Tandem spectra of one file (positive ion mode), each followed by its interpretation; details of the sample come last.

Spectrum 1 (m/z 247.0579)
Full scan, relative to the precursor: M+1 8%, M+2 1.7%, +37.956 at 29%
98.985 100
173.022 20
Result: [M+H]+ of C6H15O8P, probably glycero-3-phospho-(1'-glycerol), O=P(O)(OCC(O)CO)OCC(O)CO. Observed at 337 s. Energy setting: 35.
Fragment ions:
- m/z 173.022 C3H10O6P+ loss of C3H6O2
- m/z 98.985 H4O4P+
Structure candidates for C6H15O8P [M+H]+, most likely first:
- glycero-3-phospho-(1'-glycerol), O=P(O)(OCC(O)CO)OCC(O)CO: 0.72
- O=P(O)(OCC(O)CO)OC(CO)CO: 0.04
- not listed: 0.24

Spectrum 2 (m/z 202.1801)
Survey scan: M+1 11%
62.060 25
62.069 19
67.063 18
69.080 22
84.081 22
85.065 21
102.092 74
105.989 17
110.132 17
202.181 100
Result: [M+H]+ of C11H23NO2; best candidate, uncertain: 4-Hydroxy-1-(2-hydroxyethyl)-2,2,6,6-tetramethylpiperidine, CC1(C)CC(O)CC(C)(C)N1CCO. Observed at 338 s. Energy setting: 35.
Fragment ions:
- m/z 202.181 C11H24NO2+ precursor
- m/z 102.092 C5H12NO+
- m/z 85.065 C5H9O+
- m/z 84.081 C5H10N+
- m/z 62.060 C2H8NO+
Structure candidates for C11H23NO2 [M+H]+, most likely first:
- 4-Hydroxy-1-(2-hydroxyethyl)-2,2,6,6-tetramethylpiperidine, CC1(C)CC(O)CC(C)(C)N1CCO: 0.64
- 1-(2-hydroxyethyl)-2,2,5,6-tetramethylpiperidin-4-ol, CC1C(O)CC(C)(C)N(CCO)C1C: 0.04
- not listed: 0.32

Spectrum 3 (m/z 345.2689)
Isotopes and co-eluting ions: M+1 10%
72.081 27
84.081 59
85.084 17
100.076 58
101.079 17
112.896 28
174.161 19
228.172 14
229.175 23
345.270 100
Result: No annotation. Observed at 338 s. Energy setting: 35.

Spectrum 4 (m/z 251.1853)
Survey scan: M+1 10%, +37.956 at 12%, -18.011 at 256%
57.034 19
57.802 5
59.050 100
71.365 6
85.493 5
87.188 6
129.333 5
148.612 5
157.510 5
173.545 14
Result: Tentative composition C12H27O5+. Observed at 338 s. Energy setting: 35.
Fragment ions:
- m/z 59.050 C3H7O+
- m/z 57.034 C3H5O+
Structure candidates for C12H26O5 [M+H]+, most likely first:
- Tetrapropylene glycol, CC(O)COC(C)COC(C)COC(C)CO: 0.41
- CC(O)COC(C)COCC(C)OCC(C)O: 0.20
- CCC(O)OC(C)COCC(C)OC(O)CC: 0.06
- not listed: 0.33

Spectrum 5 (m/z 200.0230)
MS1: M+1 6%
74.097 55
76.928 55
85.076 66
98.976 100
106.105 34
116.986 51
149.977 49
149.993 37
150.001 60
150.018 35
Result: Likely inorganic or metal-containing ion. This scan alone may not settle the call. Observed at 338 s. Energy setting: 35.

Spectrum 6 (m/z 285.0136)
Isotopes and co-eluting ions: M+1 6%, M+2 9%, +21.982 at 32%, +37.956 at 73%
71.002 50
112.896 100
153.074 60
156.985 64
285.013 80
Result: The ion is C6H15KO8P+. This ion alone may not settle the call. Some main peaks are unassigned, so the spectrum may be mixed. Observed at 339 s. Energy setting: 35.

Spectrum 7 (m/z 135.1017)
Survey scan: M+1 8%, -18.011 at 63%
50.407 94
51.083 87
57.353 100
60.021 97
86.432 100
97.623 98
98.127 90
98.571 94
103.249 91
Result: Tentative composition C6H15O3+. This scan alone may not settle the call. Some main peaks are unassigned, so the spectrum may be mixed. Observed at 339 s. Energy setting: 35.

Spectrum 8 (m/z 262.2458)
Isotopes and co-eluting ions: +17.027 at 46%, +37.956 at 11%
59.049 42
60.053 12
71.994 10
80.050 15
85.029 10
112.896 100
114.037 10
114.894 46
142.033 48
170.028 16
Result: The ion is C15H33O3+. The selected precursor is its M+1 isotope peak. Observed at 339 s. Energy setting: 35.

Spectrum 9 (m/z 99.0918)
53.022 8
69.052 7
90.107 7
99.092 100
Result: Tentative composition C5H11N2+. The spectrum may be mixed. Observed at 340 s. Energy setting: 35.

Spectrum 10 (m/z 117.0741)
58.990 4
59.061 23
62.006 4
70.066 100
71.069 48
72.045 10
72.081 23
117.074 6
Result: C5H10NO2+; most likely C5H9NO2 as [M+H]+. No structure assigned. Likely class: Carboxylic acids and derivatives. The selected precursor is its M+1 isotope peak. The spectrum may be mixed. Observed at 340 s. Energy setting: 35.

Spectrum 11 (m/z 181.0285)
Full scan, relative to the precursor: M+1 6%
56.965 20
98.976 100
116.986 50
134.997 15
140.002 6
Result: Likely inorganic or metal-containing ion. Observed at 341 s. Energy setting: 35.

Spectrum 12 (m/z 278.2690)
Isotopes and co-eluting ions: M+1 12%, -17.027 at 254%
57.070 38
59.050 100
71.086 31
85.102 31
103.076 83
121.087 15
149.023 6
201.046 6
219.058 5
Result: Tentatively 1-[2-(2-methoxyethoxy)ethoxy]decane, CCCCCCCCCCOCCOCCOC or a related isomer (C15H32O3, [M+NH4]+). Likely class: Organooxygen compounds. Observed at 341 s. Energy setting: 35.
Fragment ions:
- m/z 121.087 C5H13O3+
- m/z 103.076 C5H11O2+
- m/z 85.102 C6H13+
- m/z 71.086 C5H11+
- m/z 59.050 C3H7O+
- m/z 57.070 C4H9+
Structure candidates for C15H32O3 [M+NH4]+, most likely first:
- 1-[2-(2-methoxyethoxy)ethoxy]decane, CCCCCCCCCCOCCOCCOC: 0.52
- 2-(1-decoxypropan-2-yloxy)ethanol, CCCCCCCCCCOCC(C)OCCO: 0.04
- not listed: 0.44

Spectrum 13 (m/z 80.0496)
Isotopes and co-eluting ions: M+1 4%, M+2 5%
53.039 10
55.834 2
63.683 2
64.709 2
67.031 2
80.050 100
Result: The ion is C5H6N+. This scan alone may not settle the call. Observed at 342 s. Energy setting: 35.
Fragment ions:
- m/z 80.050 C5H6N+ precursor
- m/z 53.039 C4H5+ loss of HCN

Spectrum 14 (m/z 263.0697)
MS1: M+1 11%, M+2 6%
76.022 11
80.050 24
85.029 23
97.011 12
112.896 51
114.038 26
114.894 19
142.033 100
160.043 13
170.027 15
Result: Tentative composition C9H15N2O5S+. Observed at 343 s. Energy setting: 35.
Fragment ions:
- m/z 170.027 C7H8NO2S+ loss of C2H7NO3
- m/z 160.043 C6H10NO2S+
- m/z 142.033 C6H8NOS+
- m/z 114.038 C5H8NS+
- m/z 97.011 C5H5S+
- m/z 85.029 C4H5O2+
- m/z 80.050 C5H6N+
- m/z 76.022 C2H6NS+
Structure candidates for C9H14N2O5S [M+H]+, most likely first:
- O=CCCC(=O)NC(CS)C(=O)NCC(=O)O (in silico): 0.13
- not listed: 0.87

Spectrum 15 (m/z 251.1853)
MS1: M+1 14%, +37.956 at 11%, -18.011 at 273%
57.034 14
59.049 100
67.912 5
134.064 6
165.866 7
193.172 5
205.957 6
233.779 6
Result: [M+H]+ of C12H26O5; best candidate, uncertain: Tetrapropylene glycol, CC(O)COC(C)COC(C)COC(C)CO. Likely class: Organooxygen compounds. Observed at 343 s. Energy setting: 35.
Fragment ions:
- m/z 59.049 C3H7O+
- m/z 57.034 C3H5O+
Structure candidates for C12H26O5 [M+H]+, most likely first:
- Tetrapropylene glycol, CC(O)COC(C)COC(C)COC(C)CO: 0.65
- CC(O)COC(C)COCC(C)OCC(C)O: 0.04
- not listed: 0.31

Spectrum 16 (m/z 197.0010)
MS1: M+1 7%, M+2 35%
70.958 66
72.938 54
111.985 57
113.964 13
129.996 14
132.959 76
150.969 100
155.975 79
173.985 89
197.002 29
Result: Likely inorganic or metal-containing ion. Observed at 344 s. Energy setting: 35.

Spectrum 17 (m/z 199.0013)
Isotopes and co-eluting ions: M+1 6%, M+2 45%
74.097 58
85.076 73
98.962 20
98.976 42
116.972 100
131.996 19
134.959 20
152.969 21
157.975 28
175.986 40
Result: Likely inorganic or metal-containing ion. Observed at 344 s. Energy setting: 35.

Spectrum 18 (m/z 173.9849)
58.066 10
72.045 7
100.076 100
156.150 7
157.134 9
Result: Not annotated. The spectrum may be mixed. Observed at 345 s. Energy setting: 35.

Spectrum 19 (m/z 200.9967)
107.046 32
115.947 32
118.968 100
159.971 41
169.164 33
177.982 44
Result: Likely inorganic or metal-containing ion. Observed at 345 s. Energy setting: 35.

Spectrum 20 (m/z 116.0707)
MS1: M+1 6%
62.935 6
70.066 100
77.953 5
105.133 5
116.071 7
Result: C5H10NO2+; most likely C5H9NO2 as [M+H]+. No structure assigned. Likely class: Carboxylic acids and derivatives. Observed at 345 s. Energy setting: 35.
Fragment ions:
- m/z 116.071 C5H10NO2+ precursor
- m/z 70.066 C4H8N+ loss of CH2O2
Structure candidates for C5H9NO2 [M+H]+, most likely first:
- Proline, O=C(O)C1CCCN1: 0.37
- Allylglycine, C=CCC(N)C(=O)O: 0.04
- not listed: 0.59

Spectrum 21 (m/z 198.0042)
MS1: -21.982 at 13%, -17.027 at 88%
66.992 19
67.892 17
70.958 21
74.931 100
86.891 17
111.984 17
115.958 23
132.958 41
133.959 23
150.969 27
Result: Likely inorganic or metal-containing ion. Observed at 345 s. Energy setting: 35.

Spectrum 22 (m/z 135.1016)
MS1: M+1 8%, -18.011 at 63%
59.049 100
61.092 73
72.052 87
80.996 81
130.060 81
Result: C6H15O3+; most likely C6H14O3 as [M+H]+. No structure assigned. Some main peaks are unassigned, so the spectrum may be mixed. Observed at 347 s. Energy setting: 35.

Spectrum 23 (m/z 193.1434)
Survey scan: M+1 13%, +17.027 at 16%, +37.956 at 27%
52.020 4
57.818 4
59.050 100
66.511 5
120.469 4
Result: The ion is C9H21O4+. Observed at 347 s. Energy setting: 35.
Fragment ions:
- m/z 59.050 C3H7O+

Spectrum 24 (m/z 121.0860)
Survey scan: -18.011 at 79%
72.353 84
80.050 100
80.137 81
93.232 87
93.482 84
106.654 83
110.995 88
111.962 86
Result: Tentative composition C5H13O3+. Some main peaks are unassigned, so the spectrum may be mixed. Observed at 347 s. Energy setting: 35.

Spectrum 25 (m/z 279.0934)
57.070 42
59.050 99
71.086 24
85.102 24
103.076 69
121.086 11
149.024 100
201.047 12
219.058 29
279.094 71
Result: Tentative composition C18H16OP+. The spectrum may be mixed. Observed at 349 s. Energy setting: 35.

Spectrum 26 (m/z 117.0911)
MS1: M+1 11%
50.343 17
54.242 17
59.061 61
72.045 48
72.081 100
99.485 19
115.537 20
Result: Tentative composition C6H13O2+. Some main peaks are unassigned, so the spectrum may be mixed. Observed at 349 s. Energy setting: 35.

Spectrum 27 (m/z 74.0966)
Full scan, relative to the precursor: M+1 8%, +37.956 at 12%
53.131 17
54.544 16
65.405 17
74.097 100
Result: The ion is C4H12N+. This scan alone may not settle the call. Observed at 350 s. Energy setting: 35.

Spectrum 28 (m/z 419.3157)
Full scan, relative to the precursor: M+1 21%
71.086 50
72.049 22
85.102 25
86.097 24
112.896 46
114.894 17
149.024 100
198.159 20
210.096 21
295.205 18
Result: Unassigned. Observed at 350 s. Energy setting: 35.

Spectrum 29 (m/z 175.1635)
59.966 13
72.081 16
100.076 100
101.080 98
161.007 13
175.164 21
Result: The ion is C8H20N3O+. The selected precursor is its M+1 isotope peak. Observed at 350 s. Energy setting: 35.

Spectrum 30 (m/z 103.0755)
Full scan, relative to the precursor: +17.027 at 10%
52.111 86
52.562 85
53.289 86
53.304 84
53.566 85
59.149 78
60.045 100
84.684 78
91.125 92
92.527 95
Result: The ion is C5H11O2+. This scan alone may not settle the call. Some main peaks are unassigned, so the spectrum may be mixed. Observed at 351 s. Energy setting: 35.

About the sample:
Sample origin: Vibrio cholerae
MS platform: Thermo Fusion Orbitrap
Study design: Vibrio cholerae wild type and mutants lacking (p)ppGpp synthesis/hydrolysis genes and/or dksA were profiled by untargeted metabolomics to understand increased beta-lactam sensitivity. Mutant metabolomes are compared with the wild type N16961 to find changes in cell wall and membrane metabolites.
Method: hilic pos
Strain: N16961 background
Material: bacterial cells
Sample: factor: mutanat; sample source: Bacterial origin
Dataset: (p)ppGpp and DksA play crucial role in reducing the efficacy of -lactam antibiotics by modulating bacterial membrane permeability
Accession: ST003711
